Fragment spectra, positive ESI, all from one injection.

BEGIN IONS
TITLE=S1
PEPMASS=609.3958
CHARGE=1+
197.1280 100 C10H17N2O2+
70.0654 97 C4H8N+
169.1335 77 C9H17N2O+
310.2122 70 C16H28N3O3+
86.0963 49 C5H12N+
72.0810 43 C4H10N+
187.1080 39 C8H15N2O3+
423.2948 25
217.1180 22
395.3026 21
177.0538 20 C10H9O3+
120.0807 11 C8H10N+
311.2144 8
137.0601 7 C8H9O2+
84.0807 7 C5H10N+
129.1022 7 C6H13N2O+
424.2996 6
110.0710 6 C5H8N3+
103.9105 4
80.0177 4
END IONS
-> Ion formula probably C30H53N6O7+. Estimated probability 0.74. RT 159 s.
Possible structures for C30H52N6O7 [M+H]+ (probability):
- 0.06 CCC(C)C(N)C(=O)NC(CC(C)C)C(=O)N1CCCC1C(=O)NC(C(=O)N1CCCC1C(=O)NC(C)C(=O)O)C(C)C
- 0.04 CCC(C)C(NC(=O)C(CC(C)C)NC(=O)C(NC(=O)C1CCCN1)C(C)C)C(=O)N1CCCC1C(=O)NC(C)C(=O)O
- 0.03 CC(C)CC(NC(=O)C(C)NC(=O)C1CCCN1C(=O)C(CC(C)C)NC(=O)C(N)C(C)C)C(=O)N1CCCC1C(=O)O
- 0.03 CC(C)CC(N)C(=O)NC(CC(C)C)C(=O)N1CCCC1C(=O)NC(C(=O)NC(C)C(=O)N1CCCC1C(=O)O)C(C)C (in silico)
- 0.84 none of these

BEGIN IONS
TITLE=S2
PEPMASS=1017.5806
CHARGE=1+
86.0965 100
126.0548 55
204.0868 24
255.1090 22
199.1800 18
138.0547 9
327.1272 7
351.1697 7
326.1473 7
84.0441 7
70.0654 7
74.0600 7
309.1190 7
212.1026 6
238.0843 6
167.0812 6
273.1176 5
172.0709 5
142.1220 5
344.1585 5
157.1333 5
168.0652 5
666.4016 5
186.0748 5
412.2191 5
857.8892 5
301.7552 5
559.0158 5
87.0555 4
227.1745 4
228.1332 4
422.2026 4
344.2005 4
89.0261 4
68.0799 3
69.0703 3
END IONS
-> By mass alone: 172.0709 C6H10N3O3+, 86.0965 C5H12N+, 84.0441 C4H6NO+, 74.0600 C3H8NO+, 70.0654 C4H8N+. RT 169 s.

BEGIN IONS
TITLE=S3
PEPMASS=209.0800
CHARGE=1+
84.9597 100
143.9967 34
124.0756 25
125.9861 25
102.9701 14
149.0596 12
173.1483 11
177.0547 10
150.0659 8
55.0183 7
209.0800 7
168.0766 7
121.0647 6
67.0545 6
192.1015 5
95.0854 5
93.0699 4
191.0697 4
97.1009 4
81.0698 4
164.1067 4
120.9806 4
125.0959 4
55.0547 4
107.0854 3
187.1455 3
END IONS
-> Composition C11H13O4+; not identified further. This scan alone may not settle the call. Much of the strong signal is not assigned to this ion. RT 163 s.

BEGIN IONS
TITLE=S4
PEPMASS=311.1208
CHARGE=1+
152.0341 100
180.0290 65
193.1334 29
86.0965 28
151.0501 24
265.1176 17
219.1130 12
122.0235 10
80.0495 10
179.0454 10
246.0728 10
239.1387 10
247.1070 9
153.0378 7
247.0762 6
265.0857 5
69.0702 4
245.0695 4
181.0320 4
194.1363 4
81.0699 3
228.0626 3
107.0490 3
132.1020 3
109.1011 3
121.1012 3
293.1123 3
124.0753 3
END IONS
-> Ranked ion formulas (unconfirmed): C12H20N2NaO6+, score 0.09. By mass alone: 86.0965 C5H12N+, 80.0495 C5H6N+. RT 163 s.

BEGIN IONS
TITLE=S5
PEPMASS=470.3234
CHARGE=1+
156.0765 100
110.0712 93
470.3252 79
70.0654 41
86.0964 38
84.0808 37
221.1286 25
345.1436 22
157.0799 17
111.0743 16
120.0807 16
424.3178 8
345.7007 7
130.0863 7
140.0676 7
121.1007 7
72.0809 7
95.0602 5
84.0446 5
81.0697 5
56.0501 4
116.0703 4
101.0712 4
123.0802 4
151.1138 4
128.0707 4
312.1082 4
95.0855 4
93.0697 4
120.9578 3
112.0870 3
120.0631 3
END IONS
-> Ranked ion formulas (unconfirmed): C24H44N3O6+, score 0.27. By mass alone: 121.1007 C9H13+, 120.0807 C8H10N+, 95.0602 C5H7N2+, 86.0964 C5H12N+, 84.0808 C5H10N+, 84.0446 C4H6NO+, 72.0809 C4H10N+, 70.0654 C4H8N+. RT 169 s.

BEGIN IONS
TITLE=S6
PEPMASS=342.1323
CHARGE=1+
205.0495 100 C11H9O4+
342.1326 67 C19H20NO5+ (precursor)
325.1055 29 C19H17O5+ loss of NH3
222.0754 21 C11H12NO4+
283.0954 20 C17H15O4+ loss of C2H5NO
163.0754 20 C10H11O2+
289.1789 16
147.0439 14 C9H7O2+
223.0596 14 C11H11O5+
81.0701 14 C6H9+
93.0697 13 C7H9+
95.0854 12 C7H11+
206.0524 12
95.0490 12 C6H7O+
107.0851 11 C8H11+
105.0335 11 C7H5O+
83.0490 11 C5H7O+
70.0654 10 C4H8N+
324.2272 9
97.0647 9 C6H9O+
121.0644 9 C8H9O+
109.0646 9 C7H9O+
84.0808 8 C5H10N+
133.1010 8 C10H13+
119.0857 7 C9H11+
137.0595 7 C8H9O2+
105.0697 4 C8H9+
111.0799 4 C7H11O+
204.0650 4 C11H10NO3+
296.0919 4 C17H14NO4+ loss of C2H6O
69.0701 4 C5H9+
131.0853 4 C10H11+
287.1638 4
67.0545 4 C5H7+
91.0542 4 C7H7+
145.1013 4 C11H13+
END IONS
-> Tentatively O=C1CC(c2ccc(O)cc2)Oc2cc(O)c(C3CCCN3)c(O)c21 (C19H19NO5, [M+H]+). Estimated probability 0.56. RT 167 s.
Possible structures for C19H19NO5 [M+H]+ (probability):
- 0.56 O=C1CC(c2ccc(O)cc2)Oc2cc(O)c(C3CCCN3)c(O)c21
- 0.44 none of these

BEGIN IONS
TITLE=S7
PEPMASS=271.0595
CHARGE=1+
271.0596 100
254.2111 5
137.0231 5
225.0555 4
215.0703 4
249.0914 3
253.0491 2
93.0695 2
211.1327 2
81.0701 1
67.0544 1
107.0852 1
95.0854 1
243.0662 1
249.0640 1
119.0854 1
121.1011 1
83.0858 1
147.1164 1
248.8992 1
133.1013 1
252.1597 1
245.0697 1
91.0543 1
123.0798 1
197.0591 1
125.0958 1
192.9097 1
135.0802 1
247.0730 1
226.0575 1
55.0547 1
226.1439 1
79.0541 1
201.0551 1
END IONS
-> Composition C15H11O5+; not identified further. RT 166 s.

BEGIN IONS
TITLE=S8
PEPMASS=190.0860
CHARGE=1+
162.0548 100 C9H8NO2+ loss of C2H4
190.0854 99 C11H12NO2+ (precursor)
162.0913 65 C10H12NO+ loss of CO
167.9770 64
121.0647 61 C8H9O+ loss of C3H3NO
139.9819 30
172.0394 17
116.9662 15
105.9630 13
134.0959 10 C9H12N+ loss of C2O2
163.0575 10
91.0539 8 C7H7+ loss of C4H5NO2
147.0671 8
145.0643 7 C10H9O+ loss of CH3NO
163.0945 7
117.0693 6 C9H9+ loss of C2H3NO2
131.0852 4 C10H11+ loss of CHNO2
144.0437 4 C9H6NO+ loss of C2H6O
167.0547 4
95.0489 3
145.1007 3
122.0676 3
88.9527 3
159.0484 3
125.0704 3
93.0698 3
END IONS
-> Ion formula probably C11H12NO2+. Estimated probability 0.70. RT 159 s.

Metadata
Source: Mus musculus
Instrument: Q Exactive
Method: C18 UHPLC, Q Exactive, positive mode
Material: feces
Strain: C57BL/6N
Dataset: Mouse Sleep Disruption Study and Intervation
